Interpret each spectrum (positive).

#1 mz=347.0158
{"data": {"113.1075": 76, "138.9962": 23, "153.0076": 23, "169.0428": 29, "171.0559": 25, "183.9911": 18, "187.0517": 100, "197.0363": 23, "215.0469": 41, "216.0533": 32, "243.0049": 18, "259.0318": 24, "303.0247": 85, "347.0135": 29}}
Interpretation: Mass differences fit CO2 to 303.0247. Low-mass fragments fit 113.1075 C6H13N2+. No confident formula. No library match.

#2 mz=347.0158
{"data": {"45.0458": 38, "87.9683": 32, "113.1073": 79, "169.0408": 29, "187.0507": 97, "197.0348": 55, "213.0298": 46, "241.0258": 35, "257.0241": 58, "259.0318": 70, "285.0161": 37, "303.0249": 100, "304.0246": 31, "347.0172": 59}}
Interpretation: Mass differences fit CO2 to 303.0249. Low-mass fragments fit 113.1073 C6H13N2+. No confident formula. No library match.

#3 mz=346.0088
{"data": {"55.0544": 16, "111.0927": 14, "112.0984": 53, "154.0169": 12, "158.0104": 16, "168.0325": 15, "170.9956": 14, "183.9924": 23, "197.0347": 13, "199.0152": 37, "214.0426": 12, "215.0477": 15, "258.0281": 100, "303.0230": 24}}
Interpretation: Low-mass fragments fit 55.0544 C4H7+. No confident formula. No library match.

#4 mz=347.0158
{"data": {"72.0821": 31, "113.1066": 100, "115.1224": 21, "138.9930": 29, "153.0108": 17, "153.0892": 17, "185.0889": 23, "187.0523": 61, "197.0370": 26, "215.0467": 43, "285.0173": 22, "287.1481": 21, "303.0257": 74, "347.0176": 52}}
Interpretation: Mass differences fit CO2 to 303.0257. Low-mass fragments fit 115.1224 C6H15N2+, 113.1066 C6H13N2+. No confident formula. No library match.

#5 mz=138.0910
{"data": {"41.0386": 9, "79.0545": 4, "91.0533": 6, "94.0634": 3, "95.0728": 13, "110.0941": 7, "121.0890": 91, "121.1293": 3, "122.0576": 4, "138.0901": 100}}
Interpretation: Ion C8H12NO+, likely [M+H]+ of C8H11NO; structure open.
Chance of each structure: 0.25 2,4,6-Trimethylpyridine 1-oxide, Cc1cc(C)[n+]([O-])c(C)c1 as [M+H]+ | 0.13 1-hydroxy-2,4,5-trimethylpyridin-1-ium, Cc1cc(C)[n+](O)cc1C as [M]+ | 0.09 1-hydroxy-2,3,6-trimethylpyridin-1-ium, Cc1ccc(C)[n+](O)c1C as [M]+ | 0.07 1-hydroxy-2,3,4-trimethylpyridin-1-ium, Cc1cc[n+](O)c(C)c1C as [M]+ | 0.04 2,3,5-trimethyl-1-oxidopyridin-1-ium, Cc1cc(C)c(C)[n+]([O-])c1 as [M+H]+ | 0.42 something else
Peak formulas, by exact mass: 41.0386 = C3H5+ loss of C5H7NO | 79.0545 = C6H7+ loss of C2H5NO | 91.0533 = C7H7+ loss of CH5NO | 121.0890 = C8H11N+• | 138.0901 = C8H12NO+ precursor

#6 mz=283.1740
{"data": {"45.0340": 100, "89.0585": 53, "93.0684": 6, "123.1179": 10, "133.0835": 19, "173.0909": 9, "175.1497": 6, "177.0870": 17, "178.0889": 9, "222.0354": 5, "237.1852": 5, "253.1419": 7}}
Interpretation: Tentatively Hexaethylene glycol, OCCOCCOCCOCCOCCOCCO (C12H26O7, [M+H]+). This spectrum alone may not be enough to confirm it.
Chance of each structure for C12H26O7 [M+H]+: 0.60 Hexaethylene glycol, OCCOCCOCCOCCOCCOCCO | 0.40 something else
Peak formulas, by exact mass: 45.0340 = C2H5O+ | 89.0585 = C4H9O2+

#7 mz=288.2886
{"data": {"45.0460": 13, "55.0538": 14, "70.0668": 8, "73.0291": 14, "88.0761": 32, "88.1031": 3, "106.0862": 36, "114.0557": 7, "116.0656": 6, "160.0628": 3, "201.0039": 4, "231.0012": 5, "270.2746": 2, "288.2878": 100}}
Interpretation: Ion formula C17H38NO2+; adduct and structure open.
Chance of each structure for C17H34O2 [M+NH4]+: 0.30 FA 17:0, CCCCCCCCCCCCCCCCC(=O)O | 0.20 Methyl hexadecanoate, CCCCCCCCCCCCCCCC(=O)OC | 0.50 something else
Peak formulas, by exact mass: 55.0538 = C4H7+ | 73.0291 = C3H5O2+ | 88.0761 = C4H10NO+ | 106.0862 = C4H12NO2+ | 288.2878 = C17H38NO2+ precursor

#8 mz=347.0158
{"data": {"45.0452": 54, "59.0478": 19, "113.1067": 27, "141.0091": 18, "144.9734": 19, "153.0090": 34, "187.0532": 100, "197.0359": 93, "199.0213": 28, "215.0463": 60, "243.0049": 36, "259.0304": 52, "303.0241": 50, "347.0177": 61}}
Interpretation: Low-mass fragments fit 113.1067 C6H13N2+. No confident formula. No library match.

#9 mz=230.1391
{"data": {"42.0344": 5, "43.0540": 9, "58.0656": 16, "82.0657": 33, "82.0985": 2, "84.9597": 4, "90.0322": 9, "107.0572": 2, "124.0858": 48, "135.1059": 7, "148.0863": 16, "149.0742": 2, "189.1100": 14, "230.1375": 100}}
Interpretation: Low-mass fragments fit 82.0657 C5H8N+, 58.0656 C3H8N+, 43.0540 C3H7+, 42.0344 C2H4N+. No confident formula. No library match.

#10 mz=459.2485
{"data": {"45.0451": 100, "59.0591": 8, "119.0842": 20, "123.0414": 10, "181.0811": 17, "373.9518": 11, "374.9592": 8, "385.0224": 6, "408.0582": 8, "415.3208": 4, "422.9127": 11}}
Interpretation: Low-mass fragments fit 59.0591 C2H7N2+. Ranked ion formulas (unconfirmed): C25H35N2O6+ (score 0.14, explains 44%). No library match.

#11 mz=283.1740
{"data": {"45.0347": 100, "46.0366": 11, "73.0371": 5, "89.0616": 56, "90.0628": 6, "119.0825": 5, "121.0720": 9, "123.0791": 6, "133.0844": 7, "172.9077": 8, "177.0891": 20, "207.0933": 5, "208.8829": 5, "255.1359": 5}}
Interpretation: Tentative composition C12H27O7+. This spectrum alone may not be enough to confirm it.

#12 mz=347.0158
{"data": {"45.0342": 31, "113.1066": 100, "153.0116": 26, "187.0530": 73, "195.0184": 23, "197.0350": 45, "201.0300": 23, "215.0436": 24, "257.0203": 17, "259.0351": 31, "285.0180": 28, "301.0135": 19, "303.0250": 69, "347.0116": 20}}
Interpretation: Mass differences fit CO2 to 303.0250. Low-mass fragments fit 113.1066 C6H13N2+, 45.0342 C2H5O+. No confident formula. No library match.

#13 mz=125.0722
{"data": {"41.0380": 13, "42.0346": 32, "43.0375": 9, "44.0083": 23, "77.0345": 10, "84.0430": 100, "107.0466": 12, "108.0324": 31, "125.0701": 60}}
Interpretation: Low-mass fragments fit 42.0346 C2H4N+, 41.0380 C3H5+. No confident formula. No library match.

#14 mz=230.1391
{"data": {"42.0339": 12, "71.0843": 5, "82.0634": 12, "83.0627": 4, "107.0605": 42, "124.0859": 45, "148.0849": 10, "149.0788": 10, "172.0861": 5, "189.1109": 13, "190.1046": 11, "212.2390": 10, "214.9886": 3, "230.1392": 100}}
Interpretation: Tentative composition C12H16N5+. This spectrum alone may not be enough to confirm it.
Peak formulas, by exact mass: 42.0339 = C2H4N+ | 71.0843 = C5H11+ | 107.0605 = C6H7N2+ | 124.0859 = C6H10N3+ | 172.0861 = C10H10N3+ loss of C2H6N2 | 230.1392 = C12H16N5+ precursor

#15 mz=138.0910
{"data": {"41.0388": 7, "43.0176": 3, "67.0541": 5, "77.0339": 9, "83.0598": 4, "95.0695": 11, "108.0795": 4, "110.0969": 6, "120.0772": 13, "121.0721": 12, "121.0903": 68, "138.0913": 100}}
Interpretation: Ion formula C8H12NO+; adduct and structure open. This scan alone may not settle the call.

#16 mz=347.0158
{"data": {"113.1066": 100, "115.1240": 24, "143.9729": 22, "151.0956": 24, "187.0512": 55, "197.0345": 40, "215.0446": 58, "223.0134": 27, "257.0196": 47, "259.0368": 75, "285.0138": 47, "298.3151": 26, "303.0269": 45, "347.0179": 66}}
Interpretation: Mass differences fit CO2 to 303.0269. Low-mass fragments fit 113.1066 C6H13N2+. Ranked ion formulas (unconfirmed): C9H14N2NaO7P2+ (score 0.10, explains 84%). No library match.

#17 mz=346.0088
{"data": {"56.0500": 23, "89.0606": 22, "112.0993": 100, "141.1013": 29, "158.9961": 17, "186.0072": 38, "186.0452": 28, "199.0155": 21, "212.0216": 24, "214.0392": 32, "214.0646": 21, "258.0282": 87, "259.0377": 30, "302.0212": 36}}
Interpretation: Low-mass fragments fit 89.0606 C4H9O2+, 56.0500 C3H6N+. Often a marker: 89.0606 (polyethylene glycol unit); isomers are possible. No confident formula. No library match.

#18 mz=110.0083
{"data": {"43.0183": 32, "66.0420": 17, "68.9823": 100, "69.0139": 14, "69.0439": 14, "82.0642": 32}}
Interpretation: Low-mass fragments fit 43.0183 C2H3O+. No confident formula. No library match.

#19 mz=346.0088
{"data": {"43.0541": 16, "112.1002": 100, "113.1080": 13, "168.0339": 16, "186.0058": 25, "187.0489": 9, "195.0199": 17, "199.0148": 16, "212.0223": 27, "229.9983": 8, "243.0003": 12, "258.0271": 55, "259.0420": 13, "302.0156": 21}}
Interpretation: Low-mass fragments fit 113.1080 C6H13N2+, 43.0541 C3H7+. No confident formula. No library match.

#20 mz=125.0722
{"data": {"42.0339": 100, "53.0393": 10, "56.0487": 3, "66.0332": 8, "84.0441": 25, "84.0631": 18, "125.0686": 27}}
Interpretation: Ion C6H9N2O+, likely [M+H]+ of C6H8N2O; structure open.
Chance of each structure for C6H8N2O [M+H]+: 0.14 2,4-dimethyl-1H-pyrimidin-6-one, Cc1cc(=O)[nH]c(C)n1 | 0.09 2,5-dimethyl-5H-pyrimidin-4-one, CC1=NC(=O)C(C)C=N1 | 0.06 5-methyl-7,7a-dihydroimidazo[5,1-b][1,3]oxazole, CC1=NCC2OC=CN12 | 0.05 7-methyl-1,4-dihydro-1,4-diazepin-5-one, CC1=CC(=O)NC=CN1 | 0.66 something else
Peak formulas, by exact mass: 42.0339 = C2H4N+ loss of C4H5NO | 53.0393 = C4H5+ loss of C2H4N2O | 66.0332 = C4H4N+ loss of C2H5NO | 84.0441 = C4H6NO+ loss of C2H3N

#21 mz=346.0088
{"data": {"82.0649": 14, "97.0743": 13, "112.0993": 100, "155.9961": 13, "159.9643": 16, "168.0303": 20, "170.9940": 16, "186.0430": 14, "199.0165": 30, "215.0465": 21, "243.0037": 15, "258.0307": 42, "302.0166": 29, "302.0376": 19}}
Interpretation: Low-mass fragments fit 82.0649 C5H8N+. No confident formula. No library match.

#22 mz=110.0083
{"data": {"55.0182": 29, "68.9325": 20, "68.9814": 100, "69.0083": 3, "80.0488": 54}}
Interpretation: No confident formula. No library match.

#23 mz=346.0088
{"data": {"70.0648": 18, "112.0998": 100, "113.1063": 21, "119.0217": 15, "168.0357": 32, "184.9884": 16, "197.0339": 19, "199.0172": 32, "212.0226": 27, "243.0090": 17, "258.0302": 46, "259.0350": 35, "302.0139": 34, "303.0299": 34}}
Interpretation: Low-mass fragments fit 113.1063 C6H13N2+, 70.0648 C4H8N+. Often a marker: 70.0648 (proline immonium); isomers are possible. No confident formula. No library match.

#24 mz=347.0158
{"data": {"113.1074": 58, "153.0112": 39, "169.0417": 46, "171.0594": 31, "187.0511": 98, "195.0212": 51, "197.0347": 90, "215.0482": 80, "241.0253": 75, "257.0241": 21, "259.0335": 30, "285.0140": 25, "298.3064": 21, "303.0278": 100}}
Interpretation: Mass differences fit CO2 to 303.0278. Low-mass fragments fit 113.1074 C6H13N2+. No confident formula. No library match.

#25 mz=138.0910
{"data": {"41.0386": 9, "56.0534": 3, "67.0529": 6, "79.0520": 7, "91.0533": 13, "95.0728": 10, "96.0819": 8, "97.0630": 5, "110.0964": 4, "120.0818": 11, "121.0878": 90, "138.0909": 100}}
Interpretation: Ion C8H12NO+, likely [M+H]+ of C8H11NO; structure open.
Chance of each structure: 0.25 2,4,6-Trimethylpyridine 1-oxide, Cc1cc(C)[n+]([O-])c(C)c1 as [M+H]+ | 0.13 1-hydroxy-2,4,5-trimethylpyridin-1-ium, Cc1cc(C)[n+](O)cc1C as [M]+ | 0.09 1-hydroxy-2,3,6-trimethylpyridin-1-ium, Cc1ccc(C)[n+](O)c1C as [M]+ | 0.07 1-hydroxy-2,3,4-trimethylpyridin-1-ium, Cc1cc[n+](O)c(C)c1C as [M]+ | 0.04 2,3,5-trimethyl-1-oxidopyridin-1-ium, Cc1cc(C)c(C)[n+]([O-])c1 as [M+H]+ | 0.42 something else
Peak formulas, by exact mass: 41.0386 = C3H5+ loss of C5H7NO | 91.0533 = C7H7+ loss of CH5NO | 110.0964 = C7H12N+ loss of CO | 121.0878 = C8H11N+• | 138.0909 = C8H12NO+ precursor

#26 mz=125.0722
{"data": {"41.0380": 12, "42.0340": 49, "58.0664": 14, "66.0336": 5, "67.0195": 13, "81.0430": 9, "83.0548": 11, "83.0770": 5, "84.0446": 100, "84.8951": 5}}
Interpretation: Tentative composition C6H9N2O+.
Peak formulas, by exact mass: 41.0380 = C3H5+ loss of C3H4N2O | 42.0340 = C2H4N+ loss of C4H5NO | 66.0336 = C4H4N+ loss of C2H5NO | 84.0446 = C4H6NO+ loss of C2H3N

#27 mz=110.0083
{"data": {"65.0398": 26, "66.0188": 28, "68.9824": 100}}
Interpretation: Tentative composition CH4NO5+. Much of the strong signal is not assigned to this ion.

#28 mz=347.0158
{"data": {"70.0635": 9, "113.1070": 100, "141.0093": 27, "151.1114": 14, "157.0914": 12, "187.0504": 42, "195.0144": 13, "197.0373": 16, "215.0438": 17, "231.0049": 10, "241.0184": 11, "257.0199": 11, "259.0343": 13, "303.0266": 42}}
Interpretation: Mass differences fit CO2 to 303.0266. Low-mass fragments fit 113.1070 C6H13N2+. Ranked ion formulas (unconfirmed): C9H14N2NaO7P2+ (score 0.09, explains 80%). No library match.

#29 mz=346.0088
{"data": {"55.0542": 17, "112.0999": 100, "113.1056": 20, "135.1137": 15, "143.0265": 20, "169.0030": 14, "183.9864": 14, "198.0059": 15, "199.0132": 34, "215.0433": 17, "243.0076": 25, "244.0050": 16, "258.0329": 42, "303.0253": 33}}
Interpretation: Low-mass fragments fit 55.0542 C4H7+. No confident formula. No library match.

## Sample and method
Species: Homo sapiens
MS platform: 6545 Q-TOF LC/MS
Title: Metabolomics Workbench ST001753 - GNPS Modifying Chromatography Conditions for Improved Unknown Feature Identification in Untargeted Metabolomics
